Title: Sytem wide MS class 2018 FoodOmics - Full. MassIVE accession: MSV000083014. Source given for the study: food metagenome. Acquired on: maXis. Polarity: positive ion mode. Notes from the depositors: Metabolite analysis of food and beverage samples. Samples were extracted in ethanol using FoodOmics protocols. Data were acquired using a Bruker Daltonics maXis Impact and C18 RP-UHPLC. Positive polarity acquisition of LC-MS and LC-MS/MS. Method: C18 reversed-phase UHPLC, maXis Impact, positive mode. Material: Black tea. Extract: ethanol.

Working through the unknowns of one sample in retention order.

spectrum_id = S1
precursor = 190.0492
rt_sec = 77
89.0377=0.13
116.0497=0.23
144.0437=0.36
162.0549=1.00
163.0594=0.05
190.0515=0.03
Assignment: [M+H]+ of C10H7NO3, probably Kynurenic acid, O=C(O)c1cc(=O)c2ccccc2[nH]1. Likely class: Quinolines and derivatives. Confidence 0.79.
Peak assignments: m/z 89.0377 C7H5+ (loss of C3H3NO3); m/z 116.0497 C8H6N+ (loss of C2H2O3); m/z 144.0437 C9H6NO+ (loss of CH2O2); m/z 162.0549 C9H8NO2+ (loss of CO)
Structure candidates for C10H7NO3 [M+H]+, most likely first: Kynurenic acid, O=C(O)c1cc(=O)c2ccccc2[nH]1 79%; 8-hydroxy-2-quinolinecarboxylic acid, O=C(O)c1ccc2cccc(O)c2n1 5%; none of these 16%

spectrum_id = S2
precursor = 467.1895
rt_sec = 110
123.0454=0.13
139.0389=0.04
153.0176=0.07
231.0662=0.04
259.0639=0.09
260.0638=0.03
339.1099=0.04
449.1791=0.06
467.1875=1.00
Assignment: Ion C21H32NaO10+, likely [M+Na]+ of C21H32O10; structure open. This scan alone may not settle the call. Confidence 0.72.
Peak assignments: m/z 139.0389 C7H7O3+; m/z 153.0176 C7H5O4+; m/z 259.0639 C7H15O10+; m/z 260.0638 C12H13NaO5+•; m/z 449.1791 C21H30NaO9+ (loss of H2O); m/z 467.1875 C21H32NaO10+ precursor

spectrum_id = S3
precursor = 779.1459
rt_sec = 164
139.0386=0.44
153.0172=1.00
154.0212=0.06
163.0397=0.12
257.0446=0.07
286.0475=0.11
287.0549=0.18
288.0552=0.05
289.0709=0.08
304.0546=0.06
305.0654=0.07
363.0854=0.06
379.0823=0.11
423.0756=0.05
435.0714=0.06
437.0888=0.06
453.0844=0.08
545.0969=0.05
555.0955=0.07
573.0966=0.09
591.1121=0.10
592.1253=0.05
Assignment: Ion C37H31O19+, likely [M+H]+ of C37H30O19; structure open. Confidence 0.83.
Peak assignments: m/z 139.0386 C7H7O3+; m/z 153.0172 C7H5O4+; m/z 257.0446 C14H9O5+; m/z 286.0475 C15H10O6+•; m/z 287.0549 C15H11O6+; m/z 289.0709 C15H13O6+; m/z 305.0654 C15H13O7+; m/z 363.0854 C21H15O6+; m/z 423.0756 C15H19O14+; m/z 435.0714 C23H15O9+; m/z 555.0955 C23H23O16+; m/z 591.1121 C30H23O13+ (loss of C7H8O6)
Structure candidates for C37H30O19 [M+H]+, most likely first: O=C(OC1Cc2c(O)cc(O)cc2OC1C1=CC(=O)C2(O)Oc3c(O)c(O)cc(C4Oc5cc(O)cc(O)c5CC4O)c3C1C2(O)O)c1cc(O)c(O)c(O)c1 6%; O=C(OC1Cc2c(O)cc(O)cc2OC1c1cc(O)c(O)c2c1C1C(C3Oc4cc(O)cc(O)c4CC3O)=CC(=O)C(O)(O2)C1(O)O)c1cc(O)c(O)c(O)c1 5%; none of these 89%

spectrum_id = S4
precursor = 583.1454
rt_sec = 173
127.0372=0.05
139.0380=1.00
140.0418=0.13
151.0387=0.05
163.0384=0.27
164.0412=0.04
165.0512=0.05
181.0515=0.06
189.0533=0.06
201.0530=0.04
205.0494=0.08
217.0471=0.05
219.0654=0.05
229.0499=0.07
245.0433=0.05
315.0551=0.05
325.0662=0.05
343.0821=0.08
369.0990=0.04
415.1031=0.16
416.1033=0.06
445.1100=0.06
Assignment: Ion C29H27O13+, likely [M+H]+ of C29H26O13; structure open. Confidence 0.71.
Peak assignments: m/z 139.0380 C7H7O3+; m/z 151.0387 C8H7O3+; m/z 163.0384 C9H7O3+; m/z 189.0533 C11H9O3+; m/z 201.0530 C12H9O3+; m/z 205.0494 C11H9O4+; m/z 219.0654 C12H11O4+; m/z 229.0499 C13H9O4+; m/z 245.0433 C13H9O5+; m/z 315.0551 C9H15O12+; m/z 415.1031 C21H19O9+ (loss of C8H8O4); m/z 445.1100 C22H21O10+ (loss of C7H6O3)

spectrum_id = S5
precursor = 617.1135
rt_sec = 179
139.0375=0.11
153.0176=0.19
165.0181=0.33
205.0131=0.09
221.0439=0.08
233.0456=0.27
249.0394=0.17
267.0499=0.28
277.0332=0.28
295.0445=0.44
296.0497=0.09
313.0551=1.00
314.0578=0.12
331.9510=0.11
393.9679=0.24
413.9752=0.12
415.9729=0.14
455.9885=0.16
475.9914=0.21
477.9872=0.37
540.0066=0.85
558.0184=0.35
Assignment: Ion C28H25O16+, likely [M+H]+ of C28H24O16; structure open.

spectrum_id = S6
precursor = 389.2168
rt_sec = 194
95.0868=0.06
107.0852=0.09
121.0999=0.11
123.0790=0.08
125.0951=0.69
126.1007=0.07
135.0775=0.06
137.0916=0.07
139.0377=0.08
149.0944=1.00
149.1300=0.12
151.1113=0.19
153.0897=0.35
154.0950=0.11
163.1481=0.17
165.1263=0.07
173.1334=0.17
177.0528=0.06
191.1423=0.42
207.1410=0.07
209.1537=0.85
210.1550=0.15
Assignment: Ion C19H33O8+, likely [M+H]+ of C19H32O8; structure open. Likely class: Fatty Acyls. Confidence 0.99.
Peak assignments: m/z 107.0852 C8H11+; m/z 121.0999 C9H13+; m/z 123.0790 C8H11O+; m/z 125.0951 C8H13O+; m/z 139.0377 C7H7O3+; m/z 151.1113 C10H15O+; m/z 153.0897 C9H13O2+; m/z 163.1481 C12H19+; m/z 165.1263 C11H17O+; m/z 191.1423 C13H19O+ (loss of C6H14O7); m/z 209.1537 C13H21O2+ (loss of C6H12O6)

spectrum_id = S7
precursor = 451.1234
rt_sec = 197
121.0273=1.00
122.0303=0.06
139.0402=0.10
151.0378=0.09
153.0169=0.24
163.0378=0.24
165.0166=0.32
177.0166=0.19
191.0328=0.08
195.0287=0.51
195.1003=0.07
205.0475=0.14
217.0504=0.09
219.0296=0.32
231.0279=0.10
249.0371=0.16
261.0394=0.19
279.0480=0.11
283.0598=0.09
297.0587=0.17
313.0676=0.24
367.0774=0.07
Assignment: [M+H]+ of C21H22O11; best candidate, uncertain: 6C-glucosyl-2-hydroxynaringenin, O=C(CC(=O)c1c(O)cc(O)c(C2OC(CO)C(O)C(O)C2O)c1O)c1ccc(O)cc1. Confidence 0.56.
Peak assignments: m/z 121.0273 C7H5O2+; m/z 151.0378 C8H7O3+; m/z 153.0169 C7H5O4+; m/z 163.0378 C9H7O3+; m/z 165.0166 C8H5O4+; m/z 177.0166 C9H5O4+; m/z 191.0328 C10H7O4+; m/z 195.0287 C9H7O5+; m/z 195.1003 C11H15O3+; m/z 205.0475 C11H9O4+; m/z 231.0279 C12H7O5+; m/z 249.0371 C12H9O6+; m/z 261.0394 C13H9O6+ (loss of C8H14O5); m/z 279.0480 C13H11O7+ (loss of C8H12O4); m/z 283.0598 C16H11O5+ (loss of C5H12O6); m/z 297.0587 C13H13O8+ (loss of C8H10O3); m/z 313.0676 C17H13O6+ (loss of C4H10O5)
Structure candidates for C21H22O11 [M+H]+, most likely first: 6C-glucosyl-2-hydroxynaringenin, O=C(CC(=O)c1c(O)cc(O)c(C2OC(CO)C(O)C(O)C2O)c1O)c1ccc(O)cc1 56%; O=C1CC(O)(c2ccc(O)cc2)Oc2c1c(O)cc(O)c2C1OC(CO)C(O)C(O)C1O 5%; none of these 39%

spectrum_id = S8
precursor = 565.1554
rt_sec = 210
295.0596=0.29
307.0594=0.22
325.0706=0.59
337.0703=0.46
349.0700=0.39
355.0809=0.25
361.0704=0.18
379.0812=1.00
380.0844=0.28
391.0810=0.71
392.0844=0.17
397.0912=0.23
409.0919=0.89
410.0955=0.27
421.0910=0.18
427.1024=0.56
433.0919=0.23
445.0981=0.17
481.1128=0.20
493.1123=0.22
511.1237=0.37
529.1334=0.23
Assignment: The ion is C26H29O14+. Likely class: Flavonoids. Confidence 1.00.
Peak assignments: m/z 295.0596 C17H11O5+; m/z 307.0594 C18H11O5+; m/z 325.0706 C18H13O6+; m/z 337.0703 C19H13O6+; m/z 355.0809 C19H15O7+; m/z 397.0912 C21H17O8+ (loss of C5H12O6); m/z 421.0910 C23H17O8+ (loss of C3H12O6); m/z 427.1024 C22H19O9+ (loss of C4H10O5); m/z 433.0919 C24H17O8+ (loss of C2H12O6); m/z 445.0981 C18H21O13+ (loss of C8H8O); m/z 481.1128 C25H21O10+ (loss of CH8O4); m/z 493.1123 C26H21O10+ (loss of H8O4); m/z 511.1237 C26H23O11+ (loss of 3 H2O); m/z 529.1334 C26H25O12+ (loss of 2 H2O)
